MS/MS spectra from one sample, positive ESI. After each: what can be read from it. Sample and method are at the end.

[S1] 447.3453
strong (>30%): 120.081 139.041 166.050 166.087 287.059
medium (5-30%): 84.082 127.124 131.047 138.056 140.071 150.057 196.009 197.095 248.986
Low-mass fragments fit 140.071 C7H10NO2+, 120.081 C8H10N+. RT 0.5 min.

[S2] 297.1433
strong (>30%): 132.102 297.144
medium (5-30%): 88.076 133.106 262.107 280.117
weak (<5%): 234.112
Ranked ion formulas (unconfirmed): C14H21N2O5+ (score 0.78, explains 87%). If C14H21N2O5+: fragments: 280.117 C14H18NO5+, 262.107 C14H16NO4+, 234.112 C13H16NO3+, 132.102 C6H14NO2+, 88.076 C4H10NO+. RT 0.5 min.

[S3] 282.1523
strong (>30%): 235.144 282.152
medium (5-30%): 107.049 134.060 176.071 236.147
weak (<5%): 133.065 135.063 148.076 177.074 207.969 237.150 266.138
Ion formula probably C14H21N2O4+. The selected precursor is its M+1 isotope peak. RT 0.7 min.

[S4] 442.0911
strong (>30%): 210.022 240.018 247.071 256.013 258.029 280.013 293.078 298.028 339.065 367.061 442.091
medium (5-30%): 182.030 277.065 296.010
Ranked ion formulas (unconfirmed): C17H20N3O9S+ (score 0.80, explains 93%). The first would be C17H19N3O9S as [M+H]+. If C17H20N3O9S+: main product ions: 367.061 C15H15N2O7S+, 339.065 C14H15N2O6S+, 298.028 C14H8N3O3S+, 293.078 C13H13N2O6+, 280.013 C8H10NO8S+, 277.065 C13H13N2O3S+, 258.029 C6H12NO8S+, 256.013 C6H10NO8S+, 247.071 C12H11N2O4+, 240.018 C6H10NO7S+, 210.022 C9H8NO3S+, 182.030 C4H8NO7+. RT 0.8 min.

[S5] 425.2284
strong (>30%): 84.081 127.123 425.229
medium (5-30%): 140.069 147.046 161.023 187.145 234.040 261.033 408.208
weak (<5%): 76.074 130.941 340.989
Low-mass fragments fit 127.123 C7H15N2+, 84.081 C5H10N+. RT 0.9 min.

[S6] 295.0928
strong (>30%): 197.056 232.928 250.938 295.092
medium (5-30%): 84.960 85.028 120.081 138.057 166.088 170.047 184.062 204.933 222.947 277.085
Ion formula probably C13H15N2O6+. A better scan would help confirm this. RT 1.5 min.

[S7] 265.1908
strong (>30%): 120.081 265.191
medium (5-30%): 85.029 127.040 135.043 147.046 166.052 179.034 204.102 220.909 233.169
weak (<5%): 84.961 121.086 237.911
Ion formula probably C15H25N2O2+. RT 1.5 min.
Annotated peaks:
  265.191: precursor
  135.043: C8H7O2+
  120.081: C8H10N+
  85.029: C4H5O2+

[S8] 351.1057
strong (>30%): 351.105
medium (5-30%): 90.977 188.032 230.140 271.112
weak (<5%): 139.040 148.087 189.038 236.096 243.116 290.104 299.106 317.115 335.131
Ion formula probably C15H20NaO8+. This ion alone may not settle the call. RT 1.5 min.

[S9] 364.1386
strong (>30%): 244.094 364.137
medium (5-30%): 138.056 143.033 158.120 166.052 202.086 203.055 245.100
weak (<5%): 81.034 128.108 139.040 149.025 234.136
Ion formula probably C16H23NNaO7+. RT 1.5 min.
Annotated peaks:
  364.137: precursor
  244.094: C12H15NNaO3+
  203.055: C8H11O6+
  202.086: C12H12NO2+
  143.033: C6H7O4+
  138.056: C7H8NO2+
  81.034: C5H5O+

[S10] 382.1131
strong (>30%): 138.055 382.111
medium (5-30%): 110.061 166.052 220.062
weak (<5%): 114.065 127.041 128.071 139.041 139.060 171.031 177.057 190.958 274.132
Low-mass fragments fit 138.055 C7H8NO2+, 128.071 C6H10NO2+. RT 1.5 min.

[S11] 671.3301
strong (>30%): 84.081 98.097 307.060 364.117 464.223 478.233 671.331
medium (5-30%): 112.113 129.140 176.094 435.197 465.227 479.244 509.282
Low-mass fragments fit 112.113 C7H14N+, 98.097 C6H12N+, 84.081 C5H10N+. RT 1.5 min.

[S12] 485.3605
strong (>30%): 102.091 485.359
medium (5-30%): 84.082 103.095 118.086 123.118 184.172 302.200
Low-mass fragments fit 118.086 C5H12NO2+, 102.091 C5H12NO+. RT 1.6 min.

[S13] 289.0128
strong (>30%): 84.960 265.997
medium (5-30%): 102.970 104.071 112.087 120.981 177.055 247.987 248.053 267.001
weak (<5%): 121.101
Not annotated. RT 1.8 min.

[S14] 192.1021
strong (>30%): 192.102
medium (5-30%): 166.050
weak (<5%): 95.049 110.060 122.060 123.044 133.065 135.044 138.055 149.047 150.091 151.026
The ion is C11H14NO2+. RT 1.8 min.
Annotated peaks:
  192.102: precursor
  150.091: C9H12NO+ (loss of C2H2O)
  138.055: C7H8NO2+ (loss of C4H6)
  135.044: C8H7O2+ (loss of C3H7N)
  133.065: C9H9O+ (loss of C2H5NO)
  123.044: C7H7O2+ (loss of C4H7N)
  122.060: C7H8NO+ (loss of C4H6O)
  110.060: C6H8NO+ (loss of C5H6O)
  95.049: C6H7O+ (loss of C5H7NO)

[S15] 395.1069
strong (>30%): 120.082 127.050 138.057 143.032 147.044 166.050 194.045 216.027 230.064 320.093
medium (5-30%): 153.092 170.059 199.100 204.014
Low-mass fragments fit 127.050 C5H7N2O2+. RT 1.9 min.

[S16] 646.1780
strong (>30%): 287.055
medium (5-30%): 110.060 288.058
Ranked ion formulas (unconfirmed): C30H32NO15+ (score 0.54, explains 100%). Low-mass fragments fit 110.060 C6H8NO+. RT 2.1 min.

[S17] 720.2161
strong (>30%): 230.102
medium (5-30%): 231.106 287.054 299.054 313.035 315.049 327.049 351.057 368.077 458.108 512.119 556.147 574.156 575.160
Ion formula probably C33H38NO17+. This ion alone may not settle the call. RT 2.3 min.
Annotated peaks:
  574.156: C27H28NO13+
  556.147: C27H26NO12+
  512.119: C25H22NO11+
  458.108: C22H20NO10+
  368.077: C19H14NO7+
  351.057: C12H15O12+
  327.049: C17H11O7+
  315.049: C16H11O7+
  313.035: C16H9O7+
  299.054: C16H11O6+
  287.054: C15H11O6+
  230.102: C10H16NO5+

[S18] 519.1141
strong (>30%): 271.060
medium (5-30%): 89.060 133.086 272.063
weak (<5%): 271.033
Tentatively O=C(O)CC(=O)OCC1OC(Oc2cc(O)c3c(=O)cc(-c4ccc(O)cc4)oc3c2)C(O)C(O)C1O or a related isomer (C24H22O13, [M+H]+). RT 2.3 min.
Annotated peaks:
  271.060: C15H11O5+
  133.086: C6H13O3+
  89.060: C4H9O2+
Possible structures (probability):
  O=C(O)CC(=O)OCC1OC(Oc2cc(O)c3c(=O)cc(-c4ccc(O)cc4)oc3c2)C(O)C(O)C1O as [M+H]+, p=7%
  Pelargonidin 3-O-(6-O-malonyl-glucoside), O=C(O)CC(=O)OCC1OC(Oc2cc3c(O)cc(O)cc3[o+]c2-c2ccc(O)cc2)C(O)C(O)C1O as [M]+, p=6%
  none of these, p=87%

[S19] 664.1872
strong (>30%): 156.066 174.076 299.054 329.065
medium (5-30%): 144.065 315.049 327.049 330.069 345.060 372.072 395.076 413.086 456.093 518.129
Likely formula C30H33NO16 ([M+H]+, ion C30H34NO16+). RT 2.3 min.
Annotated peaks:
  518.129: C24H24NO12+
  456.093: C22H18NO10+
  413.086: C21H17O9+
  395.076: C21H15O8+
  372.072: C18H14NO8+
  345.060: C17H13O8+
  329.065: C17H13O7+
  327.049: C17H11O7+
  315.049: C16H11O7+
  299.054: C16H11O6+
  174.076: C7H12NO4+
  156.066: C7H10NO3+
  144.065: C6H10NO3+

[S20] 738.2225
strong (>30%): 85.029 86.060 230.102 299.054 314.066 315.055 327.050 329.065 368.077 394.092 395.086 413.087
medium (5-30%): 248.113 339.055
Likely formula C33H39NO18 ([M+H]+, ion C33H40NO18+). RT 2.4 min.
Annotated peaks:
  413.087: C21H17O9+
  394.092: C21H16NO7+
  368.077: C19H14NO7+
  339.055: C11H15O12+
  329.065: C17H13O7+
  327.050: C17H11O7+
  315.055: C9H15O12+
  314.066: C16H12NO6+
  299.054: C16H11O6+
  248.113: C10H18NO6+
  230.102: C10H16NO5+
  86.060: C4H8NO+
  85.029: C4H5O2+

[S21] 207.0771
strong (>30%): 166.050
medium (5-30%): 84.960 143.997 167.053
Ranked ion formulas (unconfirmed): C10H11N2O3+ (score 0.19, explains 49%). RT 2.6 min.

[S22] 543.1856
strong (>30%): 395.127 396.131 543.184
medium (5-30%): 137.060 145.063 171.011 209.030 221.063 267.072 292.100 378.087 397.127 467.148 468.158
Ion formula probably C26H32NaO11+. A better scan would help confirm this. RT 2.6 min.

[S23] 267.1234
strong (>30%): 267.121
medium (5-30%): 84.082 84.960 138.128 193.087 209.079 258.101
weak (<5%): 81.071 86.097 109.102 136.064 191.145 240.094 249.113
Losses from the precursor: H2O to 249.113. Low-mass fragments fit 86.097 C5H12N+. RT 2.9 min.

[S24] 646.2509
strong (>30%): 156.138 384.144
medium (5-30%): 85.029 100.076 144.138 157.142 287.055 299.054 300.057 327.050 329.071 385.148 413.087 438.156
Ranked ion formulas (unconfirmed): C32H40NO13+ (score 0.22, explains 90%). Low-mass fragments fit 156.138 C9H18NO+, 144.138 C8H18NO+, 100.076 C5H10NO+, 85.029 C4H5O2+. RT 2.9 min.

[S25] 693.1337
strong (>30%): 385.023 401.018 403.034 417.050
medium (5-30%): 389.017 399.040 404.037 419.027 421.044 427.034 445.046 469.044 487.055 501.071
Not annotated. RT 3.0 min.

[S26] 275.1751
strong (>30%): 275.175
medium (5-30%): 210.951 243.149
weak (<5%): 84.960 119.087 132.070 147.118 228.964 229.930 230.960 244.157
Ion formula probably C16H23N2O2+. This ion alone may not settle the call. RT 3.1 min.
Annotated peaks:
  275.175: precursor
  244.157: C15H20N2O+•
  243.149: C15H19N2O+ (loss of CH4O)

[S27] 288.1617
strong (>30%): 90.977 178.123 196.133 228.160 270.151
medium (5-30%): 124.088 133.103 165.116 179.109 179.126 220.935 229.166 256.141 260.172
Ranked ion formulas (unconfirmed): C14H26NO3S+ (score 0.20, explains 48%). Losses from the precursor: H2O to 270.151. RT 3.2 min.

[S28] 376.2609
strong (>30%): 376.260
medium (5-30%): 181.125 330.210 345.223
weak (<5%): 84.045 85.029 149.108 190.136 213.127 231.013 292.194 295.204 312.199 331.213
Low-mass fragments fit 85.029 C4H5O2+, 84.045 C4H6NO+. RT 3.2 min.

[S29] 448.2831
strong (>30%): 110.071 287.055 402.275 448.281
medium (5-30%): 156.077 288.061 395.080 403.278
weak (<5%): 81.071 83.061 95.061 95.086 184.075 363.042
Low-mass fragments fit 110.071 C5H8N3+, 95.061 C5H7N2+. RT 3.2 min.

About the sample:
Organism or sample type: Zea mays
MS platform: Q-Exactive
Preparation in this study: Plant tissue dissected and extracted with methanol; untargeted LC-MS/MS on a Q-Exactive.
Treatment: untreated control
Material: corn plant tissue
Extract: methanol
Dataset: Corn-Bacillus Interaction V
Keywords: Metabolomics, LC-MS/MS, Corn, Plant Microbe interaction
